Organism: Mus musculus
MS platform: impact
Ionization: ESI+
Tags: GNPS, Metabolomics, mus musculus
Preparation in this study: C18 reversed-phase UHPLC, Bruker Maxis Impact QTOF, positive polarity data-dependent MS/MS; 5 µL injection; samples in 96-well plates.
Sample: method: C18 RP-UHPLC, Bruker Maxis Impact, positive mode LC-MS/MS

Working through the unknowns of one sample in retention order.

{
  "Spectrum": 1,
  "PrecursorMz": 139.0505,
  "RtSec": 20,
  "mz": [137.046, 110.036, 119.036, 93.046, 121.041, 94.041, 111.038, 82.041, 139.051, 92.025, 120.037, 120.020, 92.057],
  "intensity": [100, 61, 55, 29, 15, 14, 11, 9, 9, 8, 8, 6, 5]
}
[M+H]+ of C6H6N2O2, probably Urocanic acid, O=C(O)C=Cc1cnc[nH]1. Some main peaks are unassigned, so the spectrum may be mixed.

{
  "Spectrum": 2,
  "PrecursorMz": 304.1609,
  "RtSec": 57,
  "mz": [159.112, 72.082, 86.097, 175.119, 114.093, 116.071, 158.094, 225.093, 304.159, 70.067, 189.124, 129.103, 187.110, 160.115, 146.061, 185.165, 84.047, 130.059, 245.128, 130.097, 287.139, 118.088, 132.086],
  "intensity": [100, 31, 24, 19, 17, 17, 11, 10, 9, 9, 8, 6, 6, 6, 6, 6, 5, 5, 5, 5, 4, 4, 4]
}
Mass differences fit C5H7NO3 to 175.119.

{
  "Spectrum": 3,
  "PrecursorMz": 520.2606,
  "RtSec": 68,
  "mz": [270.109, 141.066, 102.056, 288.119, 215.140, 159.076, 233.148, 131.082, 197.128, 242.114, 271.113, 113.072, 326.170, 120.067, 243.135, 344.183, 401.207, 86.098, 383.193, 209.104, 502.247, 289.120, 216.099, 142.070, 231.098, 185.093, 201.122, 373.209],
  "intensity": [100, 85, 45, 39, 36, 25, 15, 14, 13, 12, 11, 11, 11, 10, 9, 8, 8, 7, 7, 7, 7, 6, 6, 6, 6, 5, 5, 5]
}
Ion C21H38N5O10+, likely [M+H]+ of C21H37N5O10; structure open.
Fragment ions: 102.056 C4H8NO2+; 113.072 C5H9N2O+; 131.082 C5H11N2O2+; 141.066 C6H9N2O2+; 159.076 C6H11N2O3+; 185.093 C8H13N2O3+; 197.128 C10H17N2O2+; 209.104 C9H13N4O2+; 231.098 C9H15N2O5+; 242.114 C10H16N3O4+; 243.135 C11H19N2O4+; 270.109 C11H16N3O5+; 288.119 C11H18N3O6+; 344.183 C15H26N3O6+; 373.209 C16H29N4O6+; 383.193 C17H27N4O6+

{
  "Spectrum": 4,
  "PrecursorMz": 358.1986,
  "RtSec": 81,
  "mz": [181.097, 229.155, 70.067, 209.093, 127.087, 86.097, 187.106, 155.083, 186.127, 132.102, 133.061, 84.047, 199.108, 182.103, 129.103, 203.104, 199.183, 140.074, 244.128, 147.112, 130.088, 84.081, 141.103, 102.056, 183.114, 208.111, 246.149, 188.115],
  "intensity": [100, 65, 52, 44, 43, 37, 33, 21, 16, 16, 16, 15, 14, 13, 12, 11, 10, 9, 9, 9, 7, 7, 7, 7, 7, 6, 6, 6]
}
Ion C16H28N3O6+, likely [M+H]+ of C16H27N3O6; structure open.
Fragment ions: 84.081 C5H10N+; 86.097 C5H12N+; 127.087 C6H11N2O+; 132.102 C6H14NO2+; 133.061 C4H9N2O3+; 141.103 C7H13N2O+; 147.112 C6H15N2O2+; 181.097 C9H13N2O2+; 183.114 C9H15N2O2+; 186.127 C13H16N+; 199.108 C9H15N2O3+; 209.093 C10H13N2O3+; 229.155 C11H21N2O3+; 246.149 C15H20NO2+

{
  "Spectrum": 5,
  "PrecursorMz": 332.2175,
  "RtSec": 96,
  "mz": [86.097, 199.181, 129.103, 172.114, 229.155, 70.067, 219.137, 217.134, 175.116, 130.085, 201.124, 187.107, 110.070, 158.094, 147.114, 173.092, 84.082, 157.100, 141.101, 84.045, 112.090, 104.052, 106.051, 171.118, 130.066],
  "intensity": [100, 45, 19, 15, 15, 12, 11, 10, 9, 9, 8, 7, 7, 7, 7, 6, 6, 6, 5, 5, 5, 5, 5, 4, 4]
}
Ion formula probably C15H30N3O5+. The call may need more than this one scan.
Fragment ions: 84.045 C4H6NO+; 86.097 C5H12N+; 110.070 C5H8N3+; 130.085 C6H12NO2+; 157.100 C12H13+; 173.092 C7H13N2O3+; 187.107 C8H15N2O3+; 199.181 C11H23N2O+; 201.124 C9H17N2O3+; 217.134 C13H17N2O+; 219.137 C12H17N3O+•; 229.155 C11H21N2O3+

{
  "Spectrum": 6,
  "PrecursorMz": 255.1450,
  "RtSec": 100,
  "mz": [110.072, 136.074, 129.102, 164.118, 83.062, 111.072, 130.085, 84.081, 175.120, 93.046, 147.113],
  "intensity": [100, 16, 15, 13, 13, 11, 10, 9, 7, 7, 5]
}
[M+H]+ of C11H18N4O3; probably histidyl-dl-valine, CC(C)C(NC(=O)C(N)Cc1cnc[nH]1)C(=O)O or a near isomer. Likely class: Carboxylic acids and derivatives.
Fragment ions: 84.081 C5H10N+; 110.072 C5H8N3+; 136.074 C6H8N4+•; 147.113 C6H15N2O2+; 164.118 C9H14N3+ (C2H5NO3 lost); 175.120 C6H15N4O2+ (C5H4O lost)
Chance of each structure for C11H18N4O3 [M+H]+: 0.26 histidyl-dl-valine, CC(C)C(NC(=O)C(N)Cc1cnc[nH]1)C(=O)O; 0.04 valylhistidine, CC(C)C(N)C(=O)NC(Cc1cnc[nH]1)C(=O)O; 0.70 something else

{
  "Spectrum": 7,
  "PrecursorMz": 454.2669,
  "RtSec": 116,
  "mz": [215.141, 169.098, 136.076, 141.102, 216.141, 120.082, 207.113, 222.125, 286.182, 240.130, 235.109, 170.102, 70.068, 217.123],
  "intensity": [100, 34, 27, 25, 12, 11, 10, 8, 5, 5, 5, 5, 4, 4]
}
Ion formula C21H36N5O6+; adduct and structure open.

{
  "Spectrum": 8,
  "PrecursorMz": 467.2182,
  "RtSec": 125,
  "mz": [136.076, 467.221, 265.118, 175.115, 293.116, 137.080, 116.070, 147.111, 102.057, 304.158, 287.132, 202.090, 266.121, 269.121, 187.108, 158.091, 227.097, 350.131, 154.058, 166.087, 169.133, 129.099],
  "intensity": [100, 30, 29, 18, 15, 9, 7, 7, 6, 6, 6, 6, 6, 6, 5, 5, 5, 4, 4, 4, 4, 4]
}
Fragments with one fitting formula: 136.076 C8H10NO+, 116.070 C5H10NO2+. Possible markers: 136.076 (tyrosine immonium).

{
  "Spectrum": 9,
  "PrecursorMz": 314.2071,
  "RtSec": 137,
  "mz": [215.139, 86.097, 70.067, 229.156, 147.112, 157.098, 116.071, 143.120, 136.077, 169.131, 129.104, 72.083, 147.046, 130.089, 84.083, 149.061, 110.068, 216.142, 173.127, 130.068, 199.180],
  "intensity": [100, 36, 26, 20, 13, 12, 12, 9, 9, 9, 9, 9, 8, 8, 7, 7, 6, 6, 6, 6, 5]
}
Ion formula probably C15H28N3O4+. Another ion of the same compound would help confirm this.
Fragment ions: 86.097 C5H12N+; 116.071 C5H10NO2+; 147.112 C6H15N2O2+; 157.098 C7H13N2O2+; 199.180 C11H23N2O+; 215.139 C10H19N2O3+ (C5H9NO lost)

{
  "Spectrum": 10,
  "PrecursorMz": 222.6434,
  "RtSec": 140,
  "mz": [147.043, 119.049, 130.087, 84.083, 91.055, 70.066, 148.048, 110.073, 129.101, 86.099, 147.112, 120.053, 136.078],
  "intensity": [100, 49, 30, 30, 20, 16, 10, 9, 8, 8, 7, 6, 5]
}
No annotation.

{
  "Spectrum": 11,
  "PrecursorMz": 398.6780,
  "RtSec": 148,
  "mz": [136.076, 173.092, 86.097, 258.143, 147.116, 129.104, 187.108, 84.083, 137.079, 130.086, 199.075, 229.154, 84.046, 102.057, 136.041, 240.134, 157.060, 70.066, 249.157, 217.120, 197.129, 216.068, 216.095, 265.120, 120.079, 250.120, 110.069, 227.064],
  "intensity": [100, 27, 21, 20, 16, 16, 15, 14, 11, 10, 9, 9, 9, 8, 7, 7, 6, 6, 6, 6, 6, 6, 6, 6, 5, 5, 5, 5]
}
Fragments with one fitting formula: 173.092 C7H13N2O3+, 136.076 C8H10NO+. Possible markers: 136.076 (tyrosine immonium).

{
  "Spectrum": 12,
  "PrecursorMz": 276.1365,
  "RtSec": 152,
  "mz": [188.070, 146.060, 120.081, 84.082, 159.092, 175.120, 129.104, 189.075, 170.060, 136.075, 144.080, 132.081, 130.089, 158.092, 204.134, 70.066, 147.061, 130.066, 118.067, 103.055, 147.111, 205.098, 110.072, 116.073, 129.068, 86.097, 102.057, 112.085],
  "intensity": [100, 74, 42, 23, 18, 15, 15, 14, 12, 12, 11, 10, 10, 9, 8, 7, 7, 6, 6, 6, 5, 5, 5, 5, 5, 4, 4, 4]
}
Fragments with one fitting formula: 158.092 C6H12N3O2+, 144.080 C10H10N+, 132.081 C9H10N+, 130.066 C9H8N+, 103.055 C8H7+.

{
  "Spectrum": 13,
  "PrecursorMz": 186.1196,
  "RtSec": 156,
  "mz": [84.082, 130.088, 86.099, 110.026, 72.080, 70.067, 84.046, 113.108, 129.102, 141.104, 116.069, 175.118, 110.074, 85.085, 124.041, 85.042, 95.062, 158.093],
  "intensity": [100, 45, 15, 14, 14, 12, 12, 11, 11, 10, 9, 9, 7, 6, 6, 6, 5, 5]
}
Fragments with one fitting formula: 113.108 C6H13N2+, 72.080 C4H10N+.

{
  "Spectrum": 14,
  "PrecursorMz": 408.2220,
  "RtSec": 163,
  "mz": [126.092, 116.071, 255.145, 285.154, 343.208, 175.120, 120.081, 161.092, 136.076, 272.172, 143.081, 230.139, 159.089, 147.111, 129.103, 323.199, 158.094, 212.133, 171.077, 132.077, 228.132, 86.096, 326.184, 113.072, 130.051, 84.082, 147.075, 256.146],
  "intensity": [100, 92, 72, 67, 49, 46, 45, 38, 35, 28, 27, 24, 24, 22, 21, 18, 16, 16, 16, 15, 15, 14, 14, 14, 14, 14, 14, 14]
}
Fragments with one fitting formula: 171.077 C7H11N2O3+, 161.092 C6H13N2O3+, 143.081 C6H11N2O2+, 136.076 C8H10NO+, 130.051 C5H8NO3+, 126.092 C7H12NO+, 116.071 C5H10NO2+, 86.096 C5H12N+. Possible markers: 136.076 (tyrosine immonium).

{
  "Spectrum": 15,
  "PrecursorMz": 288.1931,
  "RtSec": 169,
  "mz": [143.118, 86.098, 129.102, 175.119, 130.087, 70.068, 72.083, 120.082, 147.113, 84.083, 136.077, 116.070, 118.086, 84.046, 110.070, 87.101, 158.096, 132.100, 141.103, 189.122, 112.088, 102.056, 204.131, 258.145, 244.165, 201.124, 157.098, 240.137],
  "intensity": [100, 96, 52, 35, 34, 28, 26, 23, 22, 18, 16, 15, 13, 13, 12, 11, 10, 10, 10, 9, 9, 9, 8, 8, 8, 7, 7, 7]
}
Ion formula probably C13H26N3O4+.
